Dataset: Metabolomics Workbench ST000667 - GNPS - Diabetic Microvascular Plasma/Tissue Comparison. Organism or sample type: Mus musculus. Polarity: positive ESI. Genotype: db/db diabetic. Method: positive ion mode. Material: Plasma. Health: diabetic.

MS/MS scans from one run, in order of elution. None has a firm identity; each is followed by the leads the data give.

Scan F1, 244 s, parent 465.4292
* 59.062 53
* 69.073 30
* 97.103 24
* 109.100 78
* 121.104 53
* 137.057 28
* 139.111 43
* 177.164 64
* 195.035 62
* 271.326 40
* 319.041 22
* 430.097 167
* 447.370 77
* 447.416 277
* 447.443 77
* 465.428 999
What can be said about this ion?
Tentative composition C30H57O3+. A better scan would help confirm this.

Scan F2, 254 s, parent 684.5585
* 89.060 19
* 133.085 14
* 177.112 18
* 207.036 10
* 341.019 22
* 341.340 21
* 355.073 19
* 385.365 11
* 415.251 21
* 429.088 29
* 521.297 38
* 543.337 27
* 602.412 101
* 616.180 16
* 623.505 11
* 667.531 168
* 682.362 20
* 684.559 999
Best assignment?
[M+NH4]+ of C36H74O10; a weak lead is CCCCCCCCCCCCCCCCCCOCCOCCOCCOCCOCCOCCOCCOCCOCCO or something close to it.

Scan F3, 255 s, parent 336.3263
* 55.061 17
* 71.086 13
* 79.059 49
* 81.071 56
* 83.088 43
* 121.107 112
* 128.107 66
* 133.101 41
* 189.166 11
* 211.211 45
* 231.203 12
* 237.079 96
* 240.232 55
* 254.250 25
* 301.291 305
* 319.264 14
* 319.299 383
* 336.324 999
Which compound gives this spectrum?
A weak lead: FA 22:2 amide, C22H41NO, [M+H]+. A better scan would help confirm this. Estimated probability 0.73.
Assigned peaks: m/z 336.324 C22H42NO+ (precursor); m/z 319.299 C22H39O+ loss of NH3; m/z 301.291 C22H37+ loss of H2O + NH3; m/z 240.232 C15H30NO+ loss of C7H12; m/z 133.101 C10H13+; m/z 128.107 C7H14NO+; m/z 81.071 C6H9+

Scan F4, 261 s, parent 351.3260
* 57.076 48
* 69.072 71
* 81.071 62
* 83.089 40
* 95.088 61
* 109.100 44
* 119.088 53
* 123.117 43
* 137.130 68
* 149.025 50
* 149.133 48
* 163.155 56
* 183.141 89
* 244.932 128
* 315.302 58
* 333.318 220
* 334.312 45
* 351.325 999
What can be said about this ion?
Tentative composition C23H43O2+.

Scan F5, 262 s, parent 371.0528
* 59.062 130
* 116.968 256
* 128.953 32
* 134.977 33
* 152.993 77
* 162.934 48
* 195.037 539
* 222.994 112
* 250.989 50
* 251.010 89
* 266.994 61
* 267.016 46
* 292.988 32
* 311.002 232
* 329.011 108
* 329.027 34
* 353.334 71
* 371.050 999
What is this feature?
Reads as metal adduct ion. A better scan would help confirm this. Estimated probability 0.76.

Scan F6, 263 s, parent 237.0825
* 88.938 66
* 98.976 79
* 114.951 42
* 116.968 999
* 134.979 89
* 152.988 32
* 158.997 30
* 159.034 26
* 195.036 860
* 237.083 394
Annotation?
Reads as calcium adduct ion (CaC8H21O3S+). Estimated probability 0.93.

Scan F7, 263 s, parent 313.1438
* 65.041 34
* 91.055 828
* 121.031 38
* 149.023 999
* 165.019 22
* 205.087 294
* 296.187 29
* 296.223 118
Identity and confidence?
[M+H]+ of C19H20O4; probably Benzyl butyl phthalate, CCCCOC(=O)c1ccccc1C(=O)OCc1ccccc1 or a near isomer. Estimated probability 0.81.
Assigned peaks: m/z 205.087 C12H13O3+; m/z 149.023 C8H5O3+; m/z 91.055 C7H7+
Ranked candidates for C19H20O4 [M+H]+: 45% Benzyl butyl phthalate, CCCCOC(=O)c1ccccc1C(=O)OCc1ccccc1; 55% none of these

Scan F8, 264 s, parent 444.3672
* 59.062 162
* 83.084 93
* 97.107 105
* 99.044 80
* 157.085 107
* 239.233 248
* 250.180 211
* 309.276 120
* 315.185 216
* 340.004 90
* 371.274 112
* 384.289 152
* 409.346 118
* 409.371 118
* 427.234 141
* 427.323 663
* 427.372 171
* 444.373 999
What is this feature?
Formula: undetermined. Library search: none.

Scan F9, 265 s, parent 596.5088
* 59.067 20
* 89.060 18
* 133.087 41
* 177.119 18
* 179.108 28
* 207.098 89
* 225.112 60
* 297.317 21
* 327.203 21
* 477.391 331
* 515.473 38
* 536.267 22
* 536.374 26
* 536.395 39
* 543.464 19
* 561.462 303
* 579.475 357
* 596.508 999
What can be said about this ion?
The ion is C32H70NO8+. A better scan would help confirm this.

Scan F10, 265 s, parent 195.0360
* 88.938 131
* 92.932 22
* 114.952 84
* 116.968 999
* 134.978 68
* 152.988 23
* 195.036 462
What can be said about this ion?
Reads as inorganic or metal-containing ion. Estimated probability 0.80.

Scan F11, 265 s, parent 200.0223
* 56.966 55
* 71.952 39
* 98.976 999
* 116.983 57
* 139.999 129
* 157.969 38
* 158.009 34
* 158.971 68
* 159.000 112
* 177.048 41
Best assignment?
Reads as calcium adduct ion (CaC6H10NO4+). Estimated probability 0.80.

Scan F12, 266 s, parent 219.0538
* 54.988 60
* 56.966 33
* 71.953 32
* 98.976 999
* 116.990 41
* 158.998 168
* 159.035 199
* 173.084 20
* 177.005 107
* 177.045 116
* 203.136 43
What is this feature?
Reads as metal adduct ion. Estimated probability 0.60.

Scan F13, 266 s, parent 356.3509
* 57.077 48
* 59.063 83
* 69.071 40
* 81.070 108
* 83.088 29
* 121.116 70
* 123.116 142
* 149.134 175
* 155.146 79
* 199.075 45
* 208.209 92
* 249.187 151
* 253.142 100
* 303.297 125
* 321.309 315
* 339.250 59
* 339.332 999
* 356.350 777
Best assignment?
The ion is C22H46NO2+.

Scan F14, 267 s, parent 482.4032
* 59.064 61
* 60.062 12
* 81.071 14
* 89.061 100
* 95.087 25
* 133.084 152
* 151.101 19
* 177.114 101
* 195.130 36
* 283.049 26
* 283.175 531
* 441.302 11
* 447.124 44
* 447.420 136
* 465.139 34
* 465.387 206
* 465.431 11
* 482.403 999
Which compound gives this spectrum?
The ion is C25H56NO7+. A better scan would help confirm this.

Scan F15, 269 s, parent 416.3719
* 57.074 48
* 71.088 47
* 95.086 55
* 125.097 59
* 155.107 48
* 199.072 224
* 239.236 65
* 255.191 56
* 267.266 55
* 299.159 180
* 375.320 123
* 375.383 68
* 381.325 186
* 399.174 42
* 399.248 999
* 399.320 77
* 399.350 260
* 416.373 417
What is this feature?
Tentative composition C24H50NO4+.

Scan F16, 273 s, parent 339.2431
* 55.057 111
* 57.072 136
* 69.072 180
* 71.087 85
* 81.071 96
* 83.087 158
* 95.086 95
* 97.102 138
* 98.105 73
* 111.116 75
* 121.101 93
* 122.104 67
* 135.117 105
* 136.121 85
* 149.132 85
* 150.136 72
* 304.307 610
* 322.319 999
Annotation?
Small ions: 149.132 C11H17+, 135.117 C10H15+, 121.101 C9H13+, 111.116 C8H15+, 97.102 C7H13+, 95.086 C7H11+. Formula: undetermined. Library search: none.

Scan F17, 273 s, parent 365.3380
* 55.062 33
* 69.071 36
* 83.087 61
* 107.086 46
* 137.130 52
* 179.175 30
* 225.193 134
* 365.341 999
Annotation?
Tentative composition C24H45O2+. A better scan would help confirm this.

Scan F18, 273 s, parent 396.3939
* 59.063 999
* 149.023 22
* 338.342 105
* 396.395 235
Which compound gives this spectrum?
Tentative composition C24H50N3O+. Another ion of the same compound would help confirm this. Much of the strong signal is not assigned to this ion.

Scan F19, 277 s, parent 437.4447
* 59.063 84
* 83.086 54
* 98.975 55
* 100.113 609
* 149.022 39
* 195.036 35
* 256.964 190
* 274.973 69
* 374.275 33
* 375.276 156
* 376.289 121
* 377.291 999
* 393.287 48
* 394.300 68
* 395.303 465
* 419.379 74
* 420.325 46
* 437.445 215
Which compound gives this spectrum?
Ion C28H57N2O+, likely [M+H]+ of C28H56N2O; structure open.

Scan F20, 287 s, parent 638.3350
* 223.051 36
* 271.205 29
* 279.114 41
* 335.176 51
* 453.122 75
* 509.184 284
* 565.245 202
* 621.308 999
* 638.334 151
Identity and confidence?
Tentative composition C33H54NO7P2+. Estimated probability 0.59.
Assigned peaks: m/z 638.334 C33H54NO7P2+ (precursor); m/z 621.308 C33H51O7P2+ loss of NH3; m/z 565.245 C29H43O7P2+ loss of C4H11N; m/z 509.184 C25H35O7P2+; m/z 453.122 C21H27O7P2+
Ranked candidates for C33H50O7P2 [M+NH4]+: 39% CC(C)(C)c1ccc(OP2OCC3(CO2)COP(=O)(Oc2ccc(C(C)(C)C)cc2C(C)(C)C)OC3)c(C(C)(C)C)c1; 61% none of these

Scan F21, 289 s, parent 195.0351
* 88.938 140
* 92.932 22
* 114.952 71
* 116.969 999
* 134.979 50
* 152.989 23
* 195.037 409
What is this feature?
Reads as inorganic or metal-containing ion. Estimated probability 0.80.

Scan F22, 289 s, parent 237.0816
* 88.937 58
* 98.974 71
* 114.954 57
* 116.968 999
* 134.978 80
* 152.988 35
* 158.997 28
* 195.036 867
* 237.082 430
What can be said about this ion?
Reads as calcium adduct ion (CaC8H21O3S+). Estimated probability 0.93.

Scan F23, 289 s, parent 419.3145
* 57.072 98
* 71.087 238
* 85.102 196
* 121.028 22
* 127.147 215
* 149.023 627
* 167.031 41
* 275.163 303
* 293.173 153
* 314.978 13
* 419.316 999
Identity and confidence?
[M+H]+ of C26H42O4; probably Diisononyl phthalate, CC(C)CCCCCCOC(=O)c1ccccc1C(=O)OCCCCCCC(C)C or a near isomer. Estimated probability 0.76.
Assigned peaks: m/z 419.316 C26H43O4+ (precursor); m/z 293.173 C17H25O4+; m/z 275.163 C17H23O3+; m/z 149.023 C8H5O3+; m/z 127.147 C9H19+; m/z 85.102 C6H13+
Ranked candidates for C26H42O4 [M+H]+: 76% Diisononyl phthalate, CC(C)CCCCCCOC(=O)c1ccccc1C(=O)OCCCCCCC(C)C; 8% Bis(3,5,5-trimethylhexyl) phthalate, CC(CCOC(=O)c1ccccc1C(=O)OCCC(C)CC(C)(C)C)CC(C)(C)C; 16% none of these

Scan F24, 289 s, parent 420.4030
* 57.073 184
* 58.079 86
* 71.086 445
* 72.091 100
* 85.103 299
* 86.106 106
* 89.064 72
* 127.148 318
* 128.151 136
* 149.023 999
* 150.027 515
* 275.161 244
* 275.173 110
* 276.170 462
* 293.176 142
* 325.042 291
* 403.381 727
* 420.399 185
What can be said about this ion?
Small ions: 127.148 C9H19+, 71.086 C5H11+. Formula: undetermined. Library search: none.

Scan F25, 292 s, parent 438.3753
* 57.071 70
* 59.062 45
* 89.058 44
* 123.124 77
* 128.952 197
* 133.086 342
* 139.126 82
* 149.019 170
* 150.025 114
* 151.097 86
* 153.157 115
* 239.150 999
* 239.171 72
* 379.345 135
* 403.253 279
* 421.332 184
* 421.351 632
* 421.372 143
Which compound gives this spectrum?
Mass differences fit NH3 to 421.351. Small ions: 133.086 C6H13O3+. Commonly read as 133.086 (polyethylene glycol unit), though other structures fit. Formula: undetermined. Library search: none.
